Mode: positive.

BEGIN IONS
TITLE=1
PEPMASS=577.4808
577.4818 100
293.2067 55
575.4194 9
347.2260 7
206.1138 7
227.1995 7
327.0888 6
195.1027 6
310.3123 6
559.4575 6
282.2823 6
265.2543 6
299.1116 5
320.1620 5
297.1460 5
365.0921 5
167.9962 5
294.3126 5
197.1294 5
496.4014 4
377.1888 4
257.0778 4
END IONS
Tentative composition C34H66NaO5+. This ion alone may not settle the call. tR 10.2 min.

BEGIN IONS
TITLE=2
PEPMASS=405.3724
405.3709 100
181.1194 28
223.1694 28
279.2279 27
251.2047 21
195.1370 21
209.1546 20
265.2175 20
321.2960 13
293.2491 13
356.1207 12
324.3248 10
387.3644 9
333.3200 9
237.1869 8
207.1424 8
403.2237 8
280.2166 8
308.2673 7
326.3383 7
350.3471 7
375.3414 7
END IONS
The ion is C27H49O2+. A better scan would help confirm this. tR 10.2 min.

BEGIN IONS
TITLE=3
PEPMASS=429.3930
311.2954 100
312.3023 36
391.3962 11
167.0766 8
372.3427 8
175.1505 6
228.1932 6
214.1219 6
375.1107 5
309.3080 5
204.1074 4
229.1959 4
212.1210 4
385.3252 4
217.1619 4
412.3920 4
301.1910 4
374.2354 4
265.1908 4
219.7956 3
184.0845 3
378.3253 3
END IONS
Tentative composition C26H53O4+. tR 10.4 min.
Assigned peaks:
311.2954 C20H39O2+
229.1959 C17H25+

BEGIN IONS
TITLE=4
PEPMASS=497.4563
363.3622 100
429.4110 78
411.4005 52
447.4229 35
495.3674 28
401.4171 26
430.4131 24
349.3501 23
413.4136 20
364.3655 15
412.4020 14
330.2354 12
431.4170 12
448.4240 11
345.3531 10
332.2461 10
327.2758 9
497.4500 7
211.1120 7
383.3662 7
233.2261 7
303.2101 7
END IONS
Tentative composition C31H61O4+. tR 10.3 min.

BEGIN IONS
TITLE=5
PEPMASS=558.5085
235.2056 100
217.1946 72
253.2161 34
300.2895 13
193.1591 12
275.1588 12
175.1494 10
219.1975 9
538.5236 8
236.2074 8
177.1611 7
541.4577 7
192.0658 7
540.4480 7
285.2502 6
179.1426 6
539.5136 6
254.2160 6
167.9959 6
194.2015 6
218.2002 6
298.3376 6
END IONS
Tentative composition C33H68NO5+. tR 10.4 min.
Assigned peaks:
300.2895 C18H38NO2+
253.2161 C16H29O2+
235.2056 C16H27O+
217.1946 C16H25+
193.1591 C13H21O+
179.1426 C12H19O+

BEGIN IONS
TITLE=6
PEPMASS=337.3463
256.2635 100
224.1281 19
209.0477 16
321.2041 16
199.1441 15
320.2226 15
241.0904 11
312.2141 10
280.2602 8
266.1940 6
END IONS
Tentative composition C23H45O+. This ion alone may not settle the call. Some main peaks are unassigned, so the spectrum may be mixed. tR 10.3 min.

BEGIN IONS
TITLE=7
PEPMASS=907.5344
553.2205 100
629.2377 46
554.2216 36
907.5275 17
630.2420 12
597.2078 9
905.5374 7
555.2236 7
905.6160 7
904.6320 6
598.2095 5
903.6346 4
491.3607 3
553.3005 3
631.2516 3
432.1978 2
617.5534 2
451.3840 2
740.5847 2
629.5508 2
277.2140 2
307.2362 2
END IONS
Tentative composition C55H72N4NaO6+. Likely class: Tetrapyrroles and derivatives. tR 10.4 min.
Chance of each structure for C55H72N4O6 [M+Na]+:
Pheophytin-b, C=Cc1c(C)c2cc3nc(c4c5[nH]c(cc6nc(cc1[nH]2)C(C=O)=C6CC)c(C)c5C(=O)C4C(=O)OC)C(CCC(=O)OCC=C(C)CCCC(C)CCCC(C)CCCC(C)C)C3C (23%)
C=CC1=C(C)C2=NC1=CC1=NC(=CC3=NC4=C(C5=NC(=C2)C(C)C5CC(O)C(=O)OCC=C(C)CCCC(C)CCCC(C)CCCC(C)C)C(C(=O)OC)C(=O)C4=C3C)C(CC)=C1C (4%)
none of these (73%)
Assigned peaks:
907.5275 C55H72N4NaO6+ (precursor)
597.2078 C34H30N4NaO5+

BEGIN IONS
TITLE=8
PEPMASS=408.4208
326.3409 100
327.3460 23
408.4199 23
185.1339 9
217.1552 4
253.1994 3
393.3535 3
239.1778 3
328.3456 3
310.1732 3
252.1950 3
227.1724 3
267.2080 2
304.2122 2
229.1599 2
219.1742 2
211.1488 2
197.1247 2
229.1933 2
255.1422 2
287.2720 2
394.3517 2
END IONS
Tentative composition C27H54NO+. A better scan would help confirm this. tR 10.5 min.
Assigned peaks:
408.4199 C27H54NO+ (precursor)
326.3409 C21H44NO+ loss of C6H10

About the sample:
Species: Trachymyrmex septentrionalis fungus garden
Mass spectrometer: maXis
Study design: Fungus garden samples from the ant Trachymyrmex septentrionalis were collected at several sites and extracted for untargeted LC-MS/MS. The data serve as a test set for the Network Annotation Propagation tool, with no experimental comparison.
Material: fungus garden
Method: C18 reversed phase, ESI, maXis Q-TOF
Extract: dichloromethane/methanol
Study: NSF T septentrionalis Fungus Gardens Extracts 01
